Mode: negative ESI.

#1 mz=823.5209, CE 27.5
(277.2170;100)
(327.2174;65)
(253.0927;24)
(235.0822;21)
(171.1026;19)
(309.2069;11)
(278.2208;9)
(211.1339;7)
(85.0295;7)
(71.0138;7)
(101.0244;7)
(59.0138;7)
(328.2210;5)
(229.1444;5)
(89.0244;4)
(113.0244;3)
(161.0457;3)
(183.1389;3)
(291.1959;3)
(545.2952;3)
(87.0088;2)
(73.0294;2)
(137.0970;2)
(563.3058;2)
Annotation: Small ions: 171.1026 C9H15O3-, 101.0244 C4H5O3-, 85.0295 C4H5O2-, 71.0138 C3H3O2-, 59.0138 C2H3O2-. No confident formula. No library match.

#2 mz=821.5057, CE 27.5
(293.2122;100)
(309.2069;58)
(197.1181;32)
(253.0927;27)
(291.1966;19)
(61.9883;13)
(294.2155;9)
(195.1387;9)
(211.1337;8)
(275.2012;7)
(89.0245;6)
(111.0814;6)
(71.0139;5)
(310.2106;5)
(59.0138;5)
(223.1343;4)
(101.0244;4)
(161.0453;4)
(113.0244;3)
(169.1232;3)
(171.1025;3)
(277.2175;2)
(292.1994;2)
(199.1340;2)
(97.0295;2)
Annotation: Small ions: 111.0814 C7H11O-, 89.0245 C3H5O3-, 71.0139 C3H3O2-, 59.0138 C2H3O2-. No confident formula. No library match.

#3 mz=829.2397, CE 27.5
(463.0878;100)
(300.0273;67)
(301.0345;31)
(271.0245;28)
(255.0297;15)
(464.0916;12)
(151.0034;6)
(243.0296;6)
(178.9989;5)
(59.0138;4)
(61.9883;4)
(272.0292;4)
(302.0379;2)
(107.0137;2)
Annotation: Likely formula C34H42O20 ([M+CH3COO]-, ion C36H45O22-).
Peak assignments: 59.0138 = C2H3O2-; 243.0296 = C13H7O5-; 300.0273 = C15H8O7-•; 463.0878 = C21H19O12-

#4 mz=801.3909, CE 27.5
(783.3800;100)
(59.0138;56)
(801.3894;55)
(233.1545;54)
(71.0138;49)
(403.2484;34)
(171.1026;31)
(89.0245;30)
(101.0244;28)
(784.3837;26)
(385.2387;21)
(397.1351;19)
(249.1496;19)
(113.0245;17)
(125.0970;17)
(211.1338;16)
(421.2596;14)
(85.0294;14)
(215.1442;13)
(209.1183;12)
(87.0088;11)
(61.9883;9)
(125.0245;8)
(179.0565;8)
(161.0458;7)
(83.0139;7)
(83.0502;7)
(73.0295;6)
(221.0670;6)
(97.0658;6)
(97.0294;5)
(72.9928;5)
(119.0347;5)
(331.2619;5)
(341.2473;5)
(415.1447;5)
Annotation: Tentative composition C39H61O17-.
Peak assignments: 59.0138 = C2H3O2-; 71.0138 = C3H3O2-; 72.9928 = C2HO3-; 73.0295 = C3H5O2-; 83.0139 = C4H3O2-; 83.0502 = C5H7O-; 85.0294 = C4H5O2-; 87.0088 = C3H3O3-; 89.0245 = C3H5O3-; 97.0294 = C5H5O2-; 97.0658 = C6H9O-; 101.0244 = C4H5O3-; 113.0245 = C5H5O3-; 119.0347 = C4H7O4-; 125.0245 = C6H5O3-; 125.0970 = C8H13O-; 161.0458 = C6H9O5-; 171.1026 = C9H15O3-; 179.0565 = C6H11O6-; 209.1183 = C12H17O3-; 211.1338 = C12H19O3-; 215.1442 = C15H19O-; 221.0670 = C8H13O7-; 233.1545 = C15H21O2-; 249.1496 = C15H21O3-; 385.2387 = C24H33O4-; 397.1351 = C15H25O12-; 421.2596 = C24H37O6-; 783.3800 = C39H59O16- loss of H2O; 801.3894 = C39H61O17- (precursor)

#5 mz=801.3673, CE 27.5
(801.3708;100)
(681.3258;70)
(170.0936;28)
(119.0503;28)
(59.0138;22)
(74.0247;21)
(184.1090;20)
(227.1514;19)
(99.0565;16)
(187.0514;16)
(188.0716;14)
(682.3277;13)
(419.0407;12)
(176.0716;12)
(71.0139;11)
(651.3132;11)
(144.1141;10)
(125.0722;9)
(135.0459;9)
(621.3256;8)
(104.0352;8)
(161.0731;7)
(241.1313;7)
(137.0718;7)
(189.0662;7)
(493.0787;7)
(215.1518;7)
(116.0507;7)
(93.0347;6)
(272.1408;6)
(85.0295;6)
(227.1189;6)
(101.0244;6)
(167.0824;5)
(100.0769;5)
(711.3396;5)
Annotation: Small ions: 170.0936 C7H12N3O2-, 144.1141 C6H14N3O-, 137.0718 C7H9N2O-, 125.0722 C6H9N2O-, 116.0507 C8H6N-, 104.0352 C3H6NO3-, 101.0244 C4H5O3-, 100.0769 C5H10NO-, 99.0565 C4H7N2O-, 93.0347 C6H5O-, 85.0295 C4H5O2-, 74.0247 C2H4NO2-, 71.0139 C3H3O2-, 59.0138 C2H3O2-. Possible markers: 74.0247 (glycinate). No confident formula. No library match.

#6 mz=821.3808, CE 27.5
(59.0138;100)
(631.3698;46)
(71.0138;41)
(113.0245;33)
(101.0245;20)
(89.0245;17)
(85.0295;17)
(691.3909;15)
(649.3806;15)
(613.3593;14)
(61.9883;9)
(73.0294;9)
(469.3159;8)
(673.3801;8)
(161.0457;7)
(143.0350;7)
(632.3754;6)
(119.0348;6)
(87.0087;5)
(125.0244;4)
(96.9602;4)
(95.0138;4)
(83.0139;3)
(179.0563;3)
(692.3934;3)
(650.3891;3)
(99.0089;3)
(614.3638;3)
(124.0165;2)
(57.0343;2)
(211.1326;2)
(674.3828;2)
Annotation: Small ions: 161.0457 C6H9O5-, 143.0350 C6H7O4-, 113.0245 C5H5O3-, 101.0245 C4H5O3-, 89.0245 C3H5O3-, 85.0295 C4H5O2-, 73.0294 C3H5O2-, 71.0138 C3H3O2-, 59.0138 C2H3O2-. Possible markers: 113.0245 (hexuronic acid or hexose fragment), 89.0245 (lactate). No confident formula. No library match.

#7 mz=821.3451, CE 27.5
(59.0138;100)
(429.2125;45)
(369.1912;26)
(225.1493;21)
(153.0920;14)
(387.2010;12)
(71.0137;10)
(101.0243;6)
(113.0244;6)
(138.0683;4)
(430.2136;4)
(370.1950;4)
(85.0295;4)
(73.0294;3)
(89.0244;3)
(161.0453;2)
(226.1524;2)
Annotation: Small ions: 113.0244 C5H5O3-, 101.0243 C4H5O3-, 71.0137 C3H3O2-, 59.0138 C2H3O2-. No confident formula. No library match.

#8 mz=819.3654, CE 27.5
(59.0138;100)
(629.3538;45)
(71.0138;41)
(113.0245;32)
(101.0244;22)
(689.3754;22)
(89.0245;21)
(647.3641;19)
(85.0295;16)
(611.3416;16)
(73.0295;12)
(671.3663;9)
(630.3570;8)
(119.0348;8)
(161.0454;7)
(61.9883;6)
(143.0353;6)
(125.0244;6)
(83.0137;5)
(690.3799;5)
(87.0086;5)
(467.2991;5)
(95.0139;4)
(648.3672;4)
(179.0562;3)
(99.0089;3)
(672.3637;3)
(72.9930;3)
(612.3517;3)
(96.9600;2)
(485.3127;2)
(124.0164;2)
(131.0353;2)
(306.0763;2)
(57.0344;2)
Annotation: Tentative composition C38H59O19-.
Peak assignments: 59.0138 = C2H3O2-; 71.0138 = C3H3O2-; 73.0295 = C3H5O2-; 83.0137 = C4H3O2-; 85.0295 = C4H5O2-; 87.0086 = C3H3O3-; 89.0245 = C3H5O3-; 95.0139 = C5H3O2-; 101.0244 = C4H5O3-; 113.0245 = C5H5O3-; 119.0348 = C4H7O4-; 125.0244 = C6H5O3-; 143.0353 = C6H7O4-; 161.0454 = C6H9O5-; 629.3538 = C32H53O12-; 647.3641 = C32H55O13-; 671.3663 = C34H55O13-; 689.3754 = C34H57O14-

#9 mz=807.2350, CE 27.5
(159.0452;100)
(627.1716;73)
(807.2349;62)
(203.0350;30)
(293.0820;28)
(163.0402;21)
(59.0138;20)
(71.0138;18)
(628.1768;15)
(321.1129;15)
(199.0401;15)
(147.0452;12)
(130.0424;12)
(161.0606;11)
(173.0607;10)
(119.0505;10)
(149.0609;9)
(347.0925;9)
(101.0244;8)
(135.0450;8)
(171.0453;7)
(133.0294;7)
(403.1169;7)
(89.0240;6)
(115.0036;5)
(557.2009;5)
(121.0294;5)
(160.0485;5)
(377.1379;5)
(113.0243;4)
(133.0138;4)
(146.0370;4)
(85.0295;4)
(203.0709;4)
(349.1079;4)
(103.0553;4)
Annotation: Neutral losses: C6H12O6 to 627.1716. Small ions: 121.0294 C7H5O2-, 115.0036 C4H3O4-, 101.0244 C4H5O3-, 71.0138 C3H3O2-, 59.0138 C2H3O2-. No confident formula. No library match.

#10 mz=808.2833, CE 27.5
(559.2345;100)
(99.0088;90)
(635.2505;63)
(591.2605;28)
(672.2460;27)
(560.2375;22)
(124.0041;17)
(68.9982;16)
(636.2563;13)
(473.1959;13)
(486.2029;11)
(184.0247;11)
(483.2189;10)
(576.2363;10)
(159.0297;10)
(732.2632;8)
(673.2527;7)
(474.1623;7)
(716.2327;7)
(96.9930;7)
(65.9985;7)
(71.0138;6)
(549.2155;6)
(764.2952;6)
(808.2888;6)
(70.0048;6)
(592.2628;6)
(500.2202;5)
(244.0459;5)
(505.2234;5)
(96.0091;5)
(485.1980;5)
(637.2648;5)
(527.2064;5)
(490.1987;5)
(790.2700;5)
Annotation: Small ions: 99.0088 C4H3O3-, 71.0138 C3H3O2-. No confident formula. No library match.

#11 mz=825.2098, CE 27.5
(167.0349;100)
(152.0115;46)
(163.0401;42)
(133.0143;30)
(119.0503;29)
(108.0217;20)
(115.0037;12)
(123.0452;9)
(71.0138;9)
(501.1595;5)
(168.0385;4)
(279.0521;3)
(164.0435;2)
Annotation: Tentative composition C36H41O22-.
Peak assignments: 71.0138 = C3H3O2-; 108.0217 = C6H4O2-•; 115.0037 = C4H3O4-; 119.0503 = C8H7O-; 123.0452 = C7H7O2-; 133.0143 = C4H5O5-; 152.0115 = C7H4O4-•; 163.0401 = C9H7O3-; 167.0349 = C8H7O4-

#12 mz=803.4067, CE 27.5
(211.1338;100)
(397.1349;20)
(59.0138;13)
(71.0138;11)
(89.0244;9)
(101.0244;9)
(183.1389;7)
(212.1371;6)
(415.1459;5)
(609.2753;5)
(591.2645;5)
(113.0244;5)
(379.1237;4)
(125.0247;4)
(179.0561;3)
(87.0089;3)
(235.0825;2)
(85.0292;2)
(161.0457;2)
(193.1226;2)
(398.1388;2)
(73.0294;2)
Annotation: Likely formula C39H64O17 ([M-H]-, ion C39H63O17-).
Peak assignments: 59.0138 = C2H3O2-; 71.0138 = C3H3O2-; 89.0244 = C3H5O3-; 101.0244 = C4H5O3-; 113.0244 = C5H5O3-; 183.1389 = C11H19O2-; 211.1338 = C12H19O3-; 397.1349 = C15H25O12-; 415.1459 = C15H27O13-

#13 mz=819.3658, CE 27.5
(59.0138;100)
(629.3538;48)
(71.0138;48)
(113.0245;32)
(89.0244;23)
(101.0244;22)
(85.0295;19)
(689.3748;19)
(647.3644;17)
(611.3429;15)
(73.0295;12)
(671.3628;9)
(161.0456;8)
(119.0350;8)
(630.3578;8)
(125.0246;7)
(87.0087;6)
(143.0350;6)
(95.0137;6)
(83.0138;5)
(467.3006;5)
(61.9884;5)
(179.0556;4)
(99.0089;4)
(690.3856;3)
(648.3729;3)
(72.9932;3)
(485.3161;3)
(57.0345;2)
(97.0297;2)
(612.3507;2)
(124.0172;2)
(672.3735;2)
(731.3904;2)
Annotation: Tentative composition C38H59O19-.
Peak assignments: 59.0138 = C2H3O2-; 71.0138 = C3H3O2-; 73.0295 = C3H5O2-; 83.0138 = C4H3O2-; 85.0295 = C4H5O2-; 87.0087 = C3H3O3-; 89.0244 = C3H5O3-; 95.0137 = C5H3O2-; 101.0244 = C4H5O3-; 113.0245 = C5H5O3-; 119.0350 = C4H7O4-; 125.0246 = C6H5O3-; 143.0350 = C6H7O4-; 161.0456 = C6H9O5-; 611.3429 = C32H51O11-; 629.3538 = C32H53O12-; 647.3644 = C32H55O13-; 689.3748 = C34H57O14-

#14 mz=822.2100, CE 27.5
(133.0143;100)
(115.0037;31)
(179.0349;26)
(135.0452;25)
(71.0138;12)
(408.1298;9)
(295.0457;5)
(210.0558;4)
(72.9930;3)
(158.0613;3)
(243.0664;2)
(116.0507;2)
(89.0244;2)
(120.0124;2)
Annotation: Small ions: 115.0037 C4H3O4-, 71.0138 C3H3O2-. No confident formula. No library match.

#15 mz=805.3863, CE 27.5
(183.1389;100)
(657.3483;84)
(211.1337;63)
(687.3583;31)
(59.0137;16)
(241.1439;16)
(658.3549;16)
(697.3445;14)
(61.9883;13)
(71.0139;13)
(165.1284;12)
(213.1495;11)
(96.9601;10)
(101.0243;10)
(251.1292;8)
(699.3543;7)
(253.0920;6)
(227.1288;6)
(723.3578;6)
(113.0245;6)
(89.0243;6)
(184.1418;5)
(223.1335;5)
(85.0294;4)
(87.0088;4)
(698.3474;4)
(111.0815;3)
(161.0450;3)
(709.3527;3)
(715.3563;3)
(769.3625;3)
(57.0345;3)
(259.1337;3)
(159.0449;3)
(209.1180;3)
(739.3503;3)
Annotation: Small ions: 165.1284 C11H17O-, 113.0245 C5H5O3-, 101.0243 C4H5O3-, 89.0243 C3H5O3-, 71.0139 C3H3O2-, 59.0137 C2H3O2-. No confident formula. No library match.

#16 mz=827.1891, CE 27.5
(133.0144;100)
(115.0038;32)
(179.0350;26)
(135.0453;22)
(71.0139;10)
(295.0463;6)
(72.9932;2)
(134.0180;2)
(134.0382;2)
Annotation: Small ions: 115.0038 C4H3O4-, 71.0139 C3H3O2-. No confident formula. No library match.

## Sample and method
Source given for the study: Ficus carica
MS platform: Q Exactive
Data set: Reference metabolome of Ficus carica, several tissues, redundant spectra removed
